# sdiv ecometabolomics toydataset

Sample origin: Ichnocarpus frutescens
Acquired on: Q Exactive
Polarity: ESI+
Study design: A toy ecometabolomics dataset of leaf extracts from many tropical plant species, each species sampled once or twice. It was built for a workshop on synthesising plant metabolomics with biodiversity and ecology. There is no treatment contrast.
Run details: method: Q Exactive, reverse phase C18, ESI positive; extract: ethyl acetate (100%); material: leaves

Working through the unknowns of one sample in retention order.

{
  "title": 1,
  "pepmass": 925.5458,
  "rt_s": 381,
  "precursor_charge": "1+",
  "msms": [[925.5447,100,"C55H74N4NaO7+ (precursor)"],[527.2053,14],[907.5358,13,"C55H72N4NaO6+ (H2O lost)"],[542.2296,9],[627.2587,7,"C36H36N4NaO5+"],[537.2253,6],[597.2479,5,"C35H34N4NaO4+"],[628.2676,5],[539.2449,5],[538.2367,4],[551.2419,4],[541.2223,4],[555.2377,3],[893.5170,2,"C54H70N4NaO6+ (CH4O lost)"],[481.2009,2],[865.5180,2,"C54H70N2NaO6+ (CH4N2O lost)"],[657.2704,2,"C37H38N4NaO6+"],[483.2185,1],[570.2592,1],[875.5037,1],[514.2357,1],[526.1989,1]]
}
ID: Likely formula C55H74N4O7 ([M+Na]+, ion C55H74N4NaO7+). Class: Tetrapyrroles and derivatives. Another ion of the same compound would help confirm this.

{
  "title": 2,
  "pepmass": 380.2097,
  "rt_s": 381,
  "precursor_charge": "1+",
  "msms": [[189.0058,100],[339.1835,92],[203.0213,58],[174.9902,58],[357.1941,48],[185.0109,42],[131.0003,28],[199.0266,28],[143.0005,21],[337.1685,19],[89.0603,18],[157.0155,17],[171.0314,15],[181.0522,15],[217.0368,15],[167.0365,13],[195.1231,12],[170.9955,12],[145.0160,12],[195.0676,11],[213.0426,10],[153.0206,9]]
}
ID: Likely metal adduct ion.

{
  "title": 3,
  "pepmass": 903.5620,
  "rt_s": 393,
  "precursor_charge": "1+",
  "msms": [[903.5619,100,"C55H75N4O7+ (precursor)"],[460.2249,42,"C27H30N3O4+"],[492.2518,20],[519.2377,18],[520.2466,14],[459.2160,14],[505.2197,12,"C28H31N3O6+•"],[606.2836,12,"C38H40NO6+"],[885.5493,10,"C55H73N4O6+ (H2O lost)"],[461.2342,9],[825.5295,7,"C53H69N4O4+ (C2H6O3 lost)"],[533.2546,7],[547.2703,7],[635.2880,7,"C37H39N4O6+"],[473.2352,6],[575.2626,5,"C32H37N3O7+•"],[593.2765,5,"C35H37N4O5+"],[515.2444,4],[434.2476,4],[548.2810,3,"C36H38NO4+"],[886.5590,3],[445.2045,3]]
}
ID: Likely formula C55H74N4O7 ([M+H]+, ion C55H75N4O7+). Class: Tetrapyrroles and derivatives.
Candidates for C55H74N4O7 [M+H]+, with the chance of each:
  C=Cc1c(C)c2cc3nc(c4c5nc(cc6[nH]c(cc1[nH]2)c(C)c6CC)C(C)=C5C(=O)OC4(O)C(=O)OC)C(CCC(=O)OCC=C(C)CCCC(C)CCCC(C)CCCC(C)C)C3C 0.18
  C=Cc1c(C)c2cc3nc(c4c5nc(cc6[nH]c(cc1[nH]2)c(C)c6CC)C(C)=C5C1(O)OOC41C(=O)OC)C(CCC(=O)OCC=C(C)CCCC(C)CCCC(C)CCCC(C)C)C3C 0.03
  not listed 0.79

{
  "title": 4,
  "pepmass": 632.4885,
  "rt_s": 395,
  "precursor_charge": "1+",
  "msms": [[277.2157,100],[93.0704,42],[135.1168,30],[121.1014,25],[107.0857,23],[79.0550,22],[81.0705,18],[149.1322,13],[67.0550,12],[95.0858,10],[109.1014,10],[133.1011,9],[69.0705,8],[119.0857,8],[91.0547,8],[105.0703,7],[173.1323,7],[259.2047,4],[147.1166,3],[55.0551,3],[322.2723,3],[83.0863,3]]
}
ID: Formula candidates: C38H66NO6+ 0.60. If right, neutral C38H62O6, [M+NH4]+. If C38H66NO6+: fragments: 277.2157 C18H29O2+, 173.1323 C13H17+, 149.1322 C11H17+, 135.1168 C10H15+, 133.1011 C10H13+, 121.1014 C9H13+, 119.0857 C9H11+, 109.1014 C8H13+, 107.0857 C8H11+, 105.0703 C8H9+, 95.0858 C7H11+, 93.0704 C7H9+, 91.0547 C7H7+, 81.0705 C6H9+, 79.0550 C6H7+, 69.0705 C5H9+, 67.0550 C5H7+. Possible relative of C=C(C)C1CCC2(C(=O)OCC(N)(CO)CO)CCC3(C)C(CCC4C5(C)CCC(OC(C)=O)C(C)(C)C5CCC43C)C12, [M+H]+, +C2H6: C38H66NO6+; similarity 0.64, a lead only.

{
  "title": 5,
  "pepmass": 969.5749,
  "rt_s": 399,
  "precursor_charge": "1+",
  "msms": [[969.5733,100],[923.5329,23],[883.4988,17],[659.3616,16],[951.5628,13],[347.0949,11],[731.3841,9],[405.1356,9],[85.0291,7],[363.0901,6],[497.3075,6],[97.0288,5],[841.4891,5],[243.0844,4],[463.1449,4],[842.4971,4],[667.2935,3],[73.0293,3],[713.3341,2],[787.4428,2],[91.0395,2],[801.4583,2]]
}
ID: Precursor loses H2O to 951.5628, C2H6O to 923.5329. By mass alone: 91.0395 C3H7O3+, 85.0291 C4H5O2+, 73.0293 C3H5O2+.

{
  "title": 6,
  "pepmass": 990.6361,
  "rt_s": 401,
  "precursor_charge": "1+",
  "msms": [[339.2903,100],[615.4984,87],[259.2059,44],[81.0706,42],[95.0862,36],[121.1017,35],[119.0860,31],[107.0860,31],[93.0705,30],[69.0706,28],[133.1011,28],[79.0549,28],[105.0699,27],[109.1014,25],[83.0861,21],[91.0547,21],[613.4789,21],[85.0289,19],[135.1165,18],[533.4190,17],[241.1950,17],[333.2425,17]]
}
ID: By mass alone: 133.1011 C10H13+, 121.1017 C9H13+, 119.0860 C9H11+, 109.1014 C8H13+, 107.0860 C8H11+, 105.0699 C8H9+, 95.0862 C7H11+, 93.0705 C7H9+, 91.0547 C7H7+, 85.0289 C4H5O2+, 83.0861 C6H11+, 81.0706 C6H9+, 79.0549 C6H7+, 69.0706 C5H9+. Often a marker: 91.0547 (benzyl or tropylium); isomers are possible.

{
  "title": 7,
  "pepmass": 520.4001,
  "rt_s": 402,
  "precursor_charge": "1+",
  "msms": [[520.3992,100,"C31H54NO5+ (precursor)"],[95.0858,11,"C7H11+"],[109.1014,10,"C8H13+"],[435.3255,9,"C30H43O2+ (CH11NO3 lost)"],[107.0858,8,"C8H11+"],[81.0704,8,"C6H9+"],[382.3332,7,"C23H44NO3+"],[187.1480,7,"C14H19+"],[382.2924,5],[121.1014,5,"C9H13+"],[175.1488,5,"C13H19+"],[201.1641,4,"C15H21+"],[159.1172,4,"C12H15+"],[161.1318,4],[453.3367,4,"C30H45O3+ (CH9NO2 lost)"],[135.1169,4,"C10H15+"],[173.1320,4,"C13H17+"],[123.1165,4,"C9H15+"],[93.0704,4,"C7H9+"],[479.3534,4],[133.1015,4,"C10H13+"],[119.0858,4,"C9H11+"]]
}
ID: Tentative composition C31H54NO5+.
Candidates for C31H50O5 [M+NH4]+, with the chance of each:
  Methyl asiatate, COC(=O)C12CCC(C)C(C)C1C1=CCC3C4(C)CC(O)C(O)C(C)(CO)C4CCC3(C)C1(C)CC2 0.14
  COC(=O)C12CCC(C)C(C)C1C1=CC(O)C3C4(C)CC(O)C(O)C(C)(C)C4CCC3(C)C1(C)CC2 0.06
  CC1CCC2(CC(=O)O)CCC3(C)C(=CCC4C5(C)CC(O)C(O)C(C)(CO)C5CCC43C)C2C1C 0.04
  not listed 0.76

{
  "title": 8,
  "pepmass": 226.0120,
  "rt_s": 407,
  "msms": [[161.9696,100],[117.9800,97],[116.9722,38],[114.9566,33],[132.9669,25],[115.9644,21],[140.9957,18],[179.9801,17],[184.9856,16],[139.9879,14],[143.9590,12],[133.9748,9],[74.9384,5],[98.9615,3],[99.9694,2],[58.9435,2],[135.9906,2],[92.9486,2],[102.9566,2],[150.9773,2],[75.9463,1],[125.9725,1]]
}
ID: Likely inorganic or metal-containing ion.

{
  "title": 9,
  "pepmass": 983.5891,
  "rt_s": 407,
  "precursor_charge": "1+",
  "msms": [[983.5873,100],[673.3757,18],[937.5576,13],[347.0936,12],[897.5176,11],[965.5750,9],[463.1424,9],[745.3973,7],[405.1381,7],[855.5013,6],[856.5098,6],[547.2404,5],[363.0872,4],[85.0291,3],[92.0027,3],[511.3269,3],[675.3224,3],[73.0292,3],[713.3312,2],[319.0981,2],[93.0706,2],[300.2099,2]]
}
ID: By mass alone: 93.0706 C7H9+, 85.0291 C4H5O2+, 73.0292 C3H5O2+.

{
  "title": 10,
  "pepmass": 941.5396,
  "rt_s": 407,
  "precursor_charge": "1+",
  "msms": [[941.5359,100,"C55H74N4NaO8+ (precursor)"],[699.2787,73,"C39H40N4NaO7+"],[537.2278,28],[613.2408,12],[923.5270,9,"C55H72N4NaO7+ (H2O lost)"],[525.2294,9],[382.3195,6,"C23H41N3Na+"],[639.2568,4],[382.3616,4],[553.2200,4],[382.2786,3,"C18H40NO7+"],[815.5425,3],[477.2677,2],[514.2352,2],[503.2464,2],[913.6084,2],[699.0300,2],[627.3022,2],[483.1753,2],[648.8593,2],[441.4362,2],[654.7745,2]]
}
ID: Likely formula C55H74N4O8 ([M+Na]+, ion C55H74N4NaO8+). Another ion of the same compound would help confirm this.

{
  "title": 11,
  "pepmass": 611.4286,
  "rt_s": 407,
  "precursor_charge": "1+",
  "msms": [[207.0992,100,"C10H16NaO3+"],[333.2043,57,"C18H30NaO4+"],[611.4268,43,"C36H60NaO6+ (precursor)"],[287.1617,28,"C16H24NaO3+"],[247.1309,25,"C13H20NaO3+"],[335.2193,24,"C18H32NaO4+"],[315.1921,14,"C18H28NaO3+"],[81.0707,8,"C6H9+"],[593.4134,8],[69.0709,7,"C5H9+"],[348.8802,7],[246.1597,7],[402.9515,6],[317.2108,6],[141.9541,6],[155.0221,6],[87.9900,6],[74.0831,5],[69.0189,5],[57.8986,5]]
}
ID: Tentative composition C36H60NaO6+. This scan alone may not settle the call.

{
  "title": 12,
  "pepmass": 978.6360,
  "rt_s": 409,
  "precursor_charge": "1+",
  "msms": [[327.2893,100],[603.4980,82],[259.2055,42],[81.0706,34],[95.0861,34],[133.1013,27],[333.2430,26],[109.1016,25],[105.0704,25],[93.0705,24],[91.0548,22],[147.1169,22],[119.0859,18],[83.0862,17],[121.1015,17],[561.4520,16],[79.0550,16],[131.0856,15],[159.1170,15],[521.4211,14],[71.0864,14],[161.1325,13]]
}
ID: By mass alone: 161.1325 C12H17+, 159.1170 C12H15+, 147.1169 C11H15+, 133.1013 C10H13+, 131.0856 C10H11+, 121.1015 C9H13+, 119.0859 C9H11+, 109.1016 C8H13+, 105.0704 C8H9+, 95.0861 C7H11+, 93.0705 C7H9+, 91.0548 C7H7+, 83.0862 C6H11+, 81.0706 C6H9+, 79.0550 C6H7+, 71.0864 C5H11+. Often a marker: 91.0548 (benzyl or tropylium); isomers are possible.

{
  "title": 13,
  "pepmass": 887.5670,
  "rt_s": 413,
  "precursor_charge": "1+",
  "msms": [[887.5670,100,"C55H75N4O6+ (precursor)"],[591.2598,23,"C35H35N4O5+"],[531.2389,12,"C33H31N4O3+"],[533.2551,9,"C33H33N4O3+"],[609.2688,8,"C35H37N4O6+"],[559.2332,8,"C34H31N4O4+"],[869.5552,7,"C55H73N4O5+ (H2O lost)"],[459.2140,7,"C36H27+"],[827.5466,7,"C53H71N4O4+ (C2H4O2 lost)"],[503.2433,7],[515.2427,6],[460.2242,6,"C27H30N3O4+"],[593.2739,5,"C35H37N4O5+"],[485.2325,4],[461.2331,4],[473.2333,4],[549.2505,3,"C33H33N4O4+"],[575.2651,3,"C35H35N4O4+"],[487.2523,3],[608.2632,3,"C35H36N4O6+•"],[475.2141,2],[547.2744,2,"C34H35N4O3+"]]
}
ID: Likely formula C55H74N4O6 ([M+H]+, ion C55H75N4O6+). Class: Tetrapyrroles and derivatives.

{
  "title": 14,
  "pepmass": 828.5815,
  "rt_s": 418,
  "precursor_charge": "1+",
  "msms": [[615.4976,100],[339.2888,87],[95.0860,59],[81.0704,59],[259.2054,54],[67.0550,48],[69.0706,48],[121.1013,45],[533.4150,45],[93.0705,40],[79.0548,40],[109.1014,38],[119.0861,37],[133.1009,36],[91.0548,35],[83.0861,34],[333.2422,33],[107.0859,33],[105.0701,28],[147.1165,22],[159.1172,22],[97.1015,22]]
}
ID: By mass alone: 159.1172 C12H15+, 133.1009 C10H13+, 121.1013 C9H13+, 119.0861 C9H11+, 109.1014 C8H13+, 107.0859 C8H11+, 105.0701 C8H9+, 97.1015 C7H13+, 95.0860 C7H11+, 93.0705 C7H9+, 91.0548 C7H7+, 83.0861 C6H11+, 81.0704 C6H9+, 79.0548 C6H7+, 69.0706 C5H9+, 67.0550 C5H7+. Often a marker: 91.0548 (benzyl or tropylium); isomers are possible.

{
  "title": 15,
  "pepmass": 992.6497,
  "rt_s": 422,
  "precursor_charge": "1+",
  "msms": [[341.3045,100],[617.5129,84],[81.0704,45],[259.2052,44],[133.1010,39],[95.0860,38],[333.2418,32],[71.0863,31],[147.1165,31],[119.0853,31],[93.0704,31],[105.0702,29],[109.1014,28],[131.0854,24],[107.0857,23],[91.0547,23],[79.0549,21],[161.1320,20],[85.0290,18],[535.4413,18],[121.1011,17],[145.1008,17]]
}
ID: By mass alone: 147.1165 C11H15+, 133.1010 C10H13+, 131.0854 C10H11+, 121.1011 C9H13+, 119.0853 C9H11+, 109.1014 C8H13+, 107.0857 C8H11+, 105.0702 C8H9+, 95.0860 C7H11+, 93.0704 C7H9+, 91.0547 C7H7+, 85.0290 C4H5O2+, 81.0704 C6H9+, 79.0549 C6H7+, 71.0863 C5H11+. Often a marker: 91.0547 (benzyl or tropylium); isomers are possible.
